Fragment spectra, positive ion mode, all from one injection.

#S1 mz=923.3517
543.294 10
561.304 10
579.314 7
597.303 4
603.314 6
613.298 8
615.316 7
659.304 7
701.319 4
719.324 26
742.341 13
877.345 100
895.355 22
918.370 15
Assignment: Mass differences fit CO to 895.355, CH2O2 to 877.345. Observed at 393 s.

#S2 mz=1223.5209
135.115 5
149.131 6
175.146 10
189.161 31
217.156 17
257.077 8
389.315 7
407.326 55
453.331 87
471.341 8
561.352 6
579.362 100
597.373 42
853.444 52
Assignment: Unassigned. Observed at 433 s.

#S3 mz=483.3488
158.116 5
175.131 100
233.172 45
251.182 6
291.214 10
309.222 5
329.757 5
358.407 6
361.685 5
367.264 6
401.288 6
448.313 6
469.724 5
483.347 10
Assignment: Likely PPG (8), CC(O)COC(C)COC(C)COC(C)COC(C)COC(C)COC(C)COC(C)CO or a close isomer (C24H50O9, [M+H]+). Likely class: Organooxygen compounds. Confidence 0.83. Observed at 408 s.
Possible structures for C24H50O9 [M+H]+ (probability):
PPG (8), CC(O)COC(C)COC(C)COC(C)COC(C)COC(C)COC(C)COC(C)CO (38%)
OCCCOCCCOCCCOCCCOCCCOCCCOCCCOCCCO (3%)
not listed (59%)
Assigned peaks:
175.131 C9H19O3+
233.172 C12H25O4+
251.182 C12H27O5+
291.214 C15H31O5+
367.264 C18H39O7+
483.347 precursor

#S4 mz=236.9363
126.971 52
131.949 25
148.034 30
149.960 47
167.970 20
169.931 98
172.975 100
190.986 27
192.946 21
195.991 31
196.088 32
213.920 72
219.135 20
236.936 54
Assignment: Reads as inorganic or metal-containing ion. Confidence 0.80. Observed at 401 s.

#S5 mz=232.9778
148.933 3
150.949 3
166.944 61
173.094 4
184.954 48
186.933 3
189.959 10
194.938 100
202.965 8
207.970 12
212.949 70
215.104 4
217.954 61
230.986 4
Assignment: Reads as inorganic or metal-containing ion. Confidence 0.80. Observed at 421 s.

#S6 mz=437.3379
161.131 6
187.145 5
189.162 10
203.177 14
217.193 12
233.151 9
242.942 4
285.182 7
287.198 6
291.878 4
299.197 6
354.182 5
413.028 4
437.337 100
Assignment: Best ion formula, uncertain: C30H45O2+. Confidence 0.76. Observed at 432 s.
Possible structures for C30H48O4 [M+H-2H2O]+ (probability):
Maslinic acid, CC1(C)CCC2(C(=O)O)CCC3(C)C(=CCC4C5(C)CC(O)C(O)C(C)(C)C5CCC43C)C2C1 (19%)
not listed (81%)
Assigned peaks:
161.131 C12H17+
187.145 C14H19+
189.162 C14H21+
203.177 C15H23+
217.193 C16H25+
233.151 C15H21O2+
285.182 C19H25O2+
287.198 C19H27O2+
299.197 C20H27O2+
437.337 precursor

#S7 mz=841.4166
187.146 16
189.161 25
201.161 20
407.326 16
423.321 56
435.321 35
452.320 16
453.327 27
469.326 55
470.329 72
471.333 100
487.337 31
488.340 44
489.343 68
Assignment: Unknown. Observed at 402 s.

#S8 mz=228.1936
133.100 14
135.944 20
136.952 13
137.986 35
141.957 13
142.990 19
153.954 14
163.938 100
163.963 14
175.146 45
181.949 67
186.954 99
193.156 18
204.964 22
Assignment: Best ion formula, uncertain: C13H26NO2+. Some main peaks are unassigned, so the spectrum may be mixed. Observed at 424 s.

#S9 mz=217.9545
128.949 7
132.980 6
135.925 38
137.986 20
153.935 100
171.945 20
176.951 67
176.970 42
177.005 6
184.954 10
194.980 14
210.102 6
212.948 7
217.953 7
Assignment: Reads as inorganic or metal-containing ion. Confidence 0.80. Observed at 406 s.

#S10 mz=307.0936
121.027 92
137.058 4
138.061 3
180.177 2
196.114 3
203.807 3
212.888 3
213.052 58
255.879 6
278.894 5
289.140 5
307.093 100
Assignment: Ion C19H15O4+, likely [M+H]+ of C19H14O4; structure open. Confidence 0.75. Observed at 430 s.
Possible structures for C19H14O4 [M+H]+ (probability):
O=C(c1ccc(O)cc1)c1ccc(O)cc1-c1ccc(O)cc1 (13%)
not listed (87%)
Assigned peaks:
121.027 C7H5O2+
137.058 C8H9O2+
213.052 C13H9O3+
307.093 precursor

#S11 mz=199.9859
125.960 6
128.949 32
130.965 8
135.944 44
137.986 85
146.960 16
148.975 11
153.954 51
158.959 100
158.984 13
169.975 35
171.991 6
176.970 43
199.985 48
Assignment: Reads as inorganic or metal-containing ion. Confidence 0.80. Observed at 406 s.

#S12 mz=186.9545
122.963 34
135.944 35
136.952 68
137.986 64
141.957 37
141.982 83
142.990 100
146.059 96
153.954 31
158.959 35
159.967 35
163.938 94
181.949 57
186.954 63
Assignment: Reads as inorganic or metal-containing ion. Confidence 0.80. Observed at 429 s.

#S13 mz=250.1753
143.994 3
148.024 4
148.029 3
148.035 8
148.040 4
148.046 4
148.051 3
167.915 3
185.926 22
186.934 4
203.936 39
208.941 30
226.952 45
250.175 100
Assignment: Best ion formula, uncertain: C13H25NNaO2+. This ion alone may not settle the call. Some main peaks are unassigned, so the spectrum may be mixed. Observed at 424 s.

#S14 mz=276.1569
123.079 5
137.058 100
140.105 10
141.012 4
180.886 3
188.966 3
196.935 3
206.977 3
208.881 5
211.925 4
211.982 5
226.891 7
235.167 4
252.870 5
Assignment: Ranked ion formulas (unconfirmed): C16H22NO3+ (score 0.28, explains 33%). Observed at 425 s.

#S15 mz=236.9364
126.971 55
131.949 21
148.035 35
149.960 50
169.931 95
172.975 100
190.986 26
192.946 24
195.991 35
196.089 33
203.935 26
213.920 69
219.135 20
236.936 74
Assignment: Reads as inorganic or metal-containing ion. Confidence 0.80. Observed at 427 s.

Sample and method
Instrument: Orbitrap Fusion
Preparation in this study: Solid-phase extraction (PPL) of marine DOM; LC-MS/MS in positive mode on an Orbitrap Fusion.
Sample: run type: pooled QC; method: positive mode MS2, Orbitrap Fusion
Data set: DOM Interlab-LCMS 2021 - lab20
